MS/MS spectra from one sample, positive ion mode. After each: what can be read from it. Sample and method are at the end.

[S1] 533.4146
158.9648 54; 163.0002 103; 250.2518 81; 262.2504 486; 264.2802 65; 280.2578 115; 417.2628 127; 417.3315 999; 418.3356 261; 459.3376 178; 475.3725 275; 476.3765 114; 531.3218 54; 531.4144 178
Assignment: Tentative composition C31H58NaO5+. This scan alone may not settle the call. Eluted at 542 s.

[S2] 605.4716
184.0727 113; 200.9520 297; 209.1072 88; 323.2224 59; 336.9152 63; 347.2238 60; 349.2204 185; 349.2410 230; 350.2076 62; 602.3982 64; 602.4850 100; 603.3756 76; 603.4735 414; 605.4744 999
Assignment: Tentative composition C37H65O6+. This scan alone may not settle the call. Eluted at 544 s.

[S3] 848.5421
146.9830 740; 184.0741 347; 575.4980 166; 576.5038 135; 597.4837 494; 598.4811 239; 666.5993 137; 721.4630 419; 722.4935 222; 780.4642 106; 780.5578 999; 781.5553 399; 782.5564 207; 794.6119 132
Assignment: Tentative composition C45H80NNaO10P+. Another ion of the same compound would help confirm this. (p = 0.69). Eluted at 515 s.
Annotated peaks: m/z 146.9830 C2H5NaO4P+

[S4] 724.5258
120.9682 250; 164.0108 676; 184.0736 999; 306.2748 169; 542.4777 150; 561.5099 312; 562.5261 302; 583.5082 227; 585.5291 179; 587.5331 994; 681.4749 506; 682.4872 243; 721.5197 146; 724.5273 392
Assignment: Tentative composition C41H75NO7P+. Class: Glycerophospholipids. This scan alone may not settle the call. (p = 0.88). Eluted at 513 s.
Annotated peaks: m/z 120.9682 C2H2O4P+; m/z 164.0108 C4H7NO4P+; m/z 184.0736 C5H15NO4P+; m/z 583.5082 C39H67O3+; m/z 585.5291 C39H69O3+; m/z 682.4872 C38H69NO7P+ (C3H6 lost); m/z 724.5273 C41H75NO7P+ precursor

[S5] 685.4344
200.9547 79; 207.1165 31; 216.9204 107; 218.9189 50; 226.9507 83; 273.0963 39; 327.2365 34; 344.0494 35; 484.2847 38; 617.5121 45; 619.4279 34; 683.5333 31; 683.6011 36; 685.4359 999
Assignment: Tentative composition C42H63NaO4P+. Another ion of the same compound would help confirm this. Eluted at 582 s.

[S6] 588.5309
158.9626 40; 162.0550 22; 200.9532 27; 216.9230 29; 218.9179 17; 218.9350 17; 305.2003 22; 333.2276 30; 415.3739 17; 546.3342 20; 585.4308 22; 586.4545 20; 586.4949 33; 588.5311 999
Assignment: Tentative composition C38H70NO3+. This scan alone may not settle the call. Eluted at 593 s.

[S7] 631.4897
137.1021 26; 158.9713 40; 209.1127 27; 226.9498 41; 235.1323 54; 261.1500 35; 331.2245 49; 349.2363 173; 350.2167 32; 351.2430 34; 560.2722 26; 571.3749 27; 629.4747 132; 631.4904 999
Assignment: Tentative composition C39H67O6+. Eluted at 544 s.

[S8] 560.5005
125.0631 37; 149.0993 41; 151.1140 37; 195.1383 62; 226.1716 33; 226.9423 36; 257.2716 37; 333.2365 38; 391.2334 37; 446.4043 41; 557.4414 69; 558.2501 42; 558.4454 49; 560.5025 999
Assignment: Tentative composition C36H66NO3+. This scan alone may not settle the call. Eluted at 558 s.

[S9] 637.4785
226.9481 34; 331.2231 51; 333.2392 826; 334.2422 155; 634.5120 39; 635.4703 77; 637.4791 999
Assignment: Tentative composition C39H66NaO5+. (p = 0.52). Eluted at 557 s.
Annotated peaks: m/z 331.2231 C19H32NaO3+; m/z 333.2392 C19H34NaO3+; m/z 637.4791 C39H66NaO5+ precursor

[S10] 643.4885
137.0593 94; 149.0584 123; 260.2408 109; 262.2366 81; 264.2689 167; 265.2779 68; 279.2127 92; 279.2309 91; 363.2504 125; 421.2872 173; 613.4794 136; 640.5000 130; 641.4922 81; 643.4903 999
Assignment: Precursor loses CH2O to 613.4794. No formula scored well. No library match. Eluted at 556 s.

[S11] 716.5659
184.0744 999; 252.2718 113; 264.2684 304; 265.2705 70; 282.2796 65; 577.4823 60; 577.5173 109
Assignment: No formula scored well. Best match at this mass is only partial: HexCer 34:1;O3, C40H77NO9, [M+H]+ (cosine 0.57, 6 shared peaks). Eluted at 512 s.

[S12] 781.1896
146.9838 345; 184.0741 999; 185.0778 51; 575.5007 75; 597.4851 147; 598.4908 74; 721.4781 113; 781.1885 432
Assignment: Likely siloxane background ion. This scan alone may not settle the call. (p = 0.93). Eluted at 538 s.

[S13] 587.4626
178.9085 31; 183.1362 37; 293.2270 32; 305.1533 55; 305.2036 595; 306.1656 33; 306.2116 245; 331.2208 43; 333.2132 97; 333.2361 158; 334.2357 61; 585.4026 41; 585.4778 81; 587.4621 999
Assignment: Tentative composition C35H64NaO5+. This scan alone may not settle the call. Eluted at 566 s.

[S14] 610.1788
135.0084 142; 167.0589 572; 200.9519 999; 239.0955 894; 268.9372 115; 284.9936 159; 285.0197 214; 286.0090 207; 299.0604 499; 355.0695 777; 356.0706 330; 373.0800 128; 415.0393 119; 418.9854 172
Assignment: Likely siloxane background ion. This scan alone may not settle the call. (p = 0.93). Eluted at 587 s.

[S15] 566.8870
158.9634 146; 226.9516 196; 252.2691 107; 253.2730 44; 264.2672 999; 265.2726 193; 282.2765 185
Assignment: Likely inorganic or metal-containing ion. This scan alone may not settle the call. (p = 0.77). Eluted at 595 s.

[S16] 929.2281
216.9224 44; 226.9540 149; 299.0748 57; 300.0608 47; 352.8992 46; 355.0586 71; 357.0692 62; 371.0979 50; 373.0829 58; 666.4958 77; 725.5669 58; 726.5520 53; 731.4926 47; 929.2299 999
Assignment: Likely siloxane background ion. This scan alone may not settle the call. (p = 0.93). Eluted at 584 s.

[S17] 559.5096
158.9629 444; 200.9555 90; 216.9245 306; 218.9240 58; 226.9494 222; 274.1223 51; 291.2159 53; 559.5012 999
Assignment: Likely inorganic or metal-containing ion. (p = 0.80). Eluted at 594 s.

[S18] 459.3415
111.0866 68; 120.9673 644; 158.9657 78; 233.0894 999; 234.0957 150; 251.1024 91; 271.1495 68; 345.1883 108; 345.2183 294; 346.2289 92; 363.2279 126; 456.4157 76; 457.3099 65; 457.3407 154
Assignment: Tentative composition C24H51NaO4P+. What was isolated is the M+2 isotope of that ion. Eluted at 521 s.

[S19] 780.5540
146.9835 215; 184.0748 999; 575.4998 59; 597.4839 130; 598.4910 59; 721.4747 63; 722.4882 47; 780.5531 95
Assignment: Tentative composition C42H80NNaO8P+. (p = 0.62). Eluted at 529 s.
Annotated peaks: m/z 598.4910 C33H70NNaO4P+; m/z 721.4747 C39H71NaO8P+ (C3H9N lost); m/z 780.5531 C42H80NNaO8P+ precursor

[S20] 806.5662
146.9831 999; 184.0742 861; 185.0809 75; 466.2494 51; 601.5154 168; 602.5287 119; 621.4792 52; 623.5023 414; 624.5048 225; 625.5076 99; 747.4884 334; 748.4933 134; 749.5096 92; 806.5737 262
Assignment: Tentative composition C44H82NNaO8P+. (p = 0.74). Eluted at 541 s.
Annotated peaks: m/z 146.9831 C2H5NaO4P+; m/z 185.0809 C9H13O4+; m/z 749.5096 C41H75NaO8P+ (C3H7N lost); m/z 806.5737 C44H82NNaO8P+ precursor

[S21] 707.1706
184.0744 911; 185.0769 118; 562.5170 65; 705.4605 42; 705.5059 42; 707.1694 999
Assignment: Likely siloxane background ion. This scan alone may not settle the call. (p = 0.93). Eluted at 514 s.

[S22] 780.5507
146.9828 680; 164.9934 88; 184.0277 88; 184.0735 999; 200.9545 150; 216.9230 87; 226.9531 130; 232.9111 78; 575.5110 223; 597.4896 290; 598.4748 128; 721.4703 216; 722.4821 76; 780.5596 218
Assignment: C44H79NO8P+; most likely C44H78NO8P as [M+H]+. No structure assigned. Class: Glycerophospholipids. (p = 0.79). Eluted at 586 s.
Annotated peaks: m/z 184.0735 C5H15NO4P+; m/z 722.4821 C40H69NO8P+ (C4H10 lost); m/z 780.5596 C44H79NO8P+ precursor

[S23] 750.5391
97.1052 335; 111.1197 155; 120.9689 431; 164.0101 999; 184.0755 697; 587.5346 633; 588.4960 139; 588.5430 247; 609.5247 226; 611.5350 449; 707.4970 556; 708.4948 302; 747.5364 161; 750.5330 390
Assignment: Tentative composition C41H78NNaO7P+. (p = 0.76). Eluted at 511 s.
Annotated peaks: m/z 120.9689 C2H2O4P+; m/z 184.0755 C12H10NO+; m/z 707.4970 C39H73NaO7P+ (C2H5N lost); m/z 708.4948 C38H72NNaO7P+ (C3H6 lost)

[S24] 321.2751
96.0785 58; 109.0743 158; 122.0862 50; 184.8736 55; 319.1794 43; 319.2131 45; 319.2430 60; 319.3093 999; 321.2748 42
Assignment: Tentative composition C19H38NaO2+. Another ion of the same compound would help confirm this. Much of the strong signal is not assigned to this ion. Eluted at 526 s.

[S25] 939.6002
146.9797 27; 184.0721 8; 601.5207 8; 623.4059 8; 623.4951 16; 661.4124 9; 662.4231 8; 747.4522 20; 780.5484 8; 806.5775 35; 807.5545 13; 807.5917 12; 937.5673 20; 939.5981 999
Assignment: Tentative composition C51H88O13P+. This scan alone may not settle the call. (p = 0.67). Eluted at 518 s.
Annotated peaks: m/z 601.5207 C39H69O4+; m/z 747.4522 C38H68O12P+; m/z 807.5545 C46H80O9P+; m/z 939.5981 C51H88O13P+ precursor

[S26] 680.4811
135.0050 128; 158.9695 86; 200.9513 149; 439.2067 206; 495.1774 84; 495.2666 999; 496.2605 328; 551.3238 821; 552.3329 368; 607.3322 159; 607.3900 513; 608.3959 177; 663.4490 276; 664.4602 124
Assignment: Tentative composition C42H67NO4P+. Class: Organic phosphoric acids and derivatives. (p = 0.86). Eluted at 593 s.
Annotated peaks: m/z 439.2067 C26H32O4P+; m/z 495.2666 C30H40O4P+; m/z 496.2605 C29H39NO4P+; m/z 607.3900 C38H56O4P+ (C4H11N lost)

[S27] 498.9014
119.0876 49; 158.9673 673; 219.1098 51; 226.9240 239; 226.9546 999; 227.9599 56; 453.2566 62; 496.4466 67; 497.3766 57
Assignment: Likely inorganic or metal-containing ion. This scan alone may not settle the call. (p = 0.76). Eluted at 574 s.

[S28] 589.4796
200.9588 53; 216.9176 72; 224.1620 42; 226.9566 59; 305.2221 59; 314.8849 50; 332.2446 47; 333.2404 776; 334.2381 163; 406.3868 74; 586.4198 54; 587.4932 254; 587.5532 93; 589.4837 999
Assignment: C35H66NaO5+; most likely C35H66O5 as [M+Na]+. No structure assigned. This scan alone may not settle the call. (p = 0.87). Eluted at 582 s.
Annotated peaks: m/z 333.2404 C19H34NaO3+; m/z 589.4837 C35H66NaO5+ precursor

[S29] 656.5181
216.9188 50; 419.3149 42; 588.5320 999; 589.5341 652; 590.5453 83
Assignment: Likely inorganic or metal-containing ion. (p = 0.80). Eluted at 594 s.

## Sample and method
Source given for the study: animalia
Instrument: maXis
Preparation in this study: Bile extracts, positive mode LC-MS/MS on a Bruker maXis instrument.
Run details: method: positive mode LC-MS/MS, maXis; material: gallbladder
Title: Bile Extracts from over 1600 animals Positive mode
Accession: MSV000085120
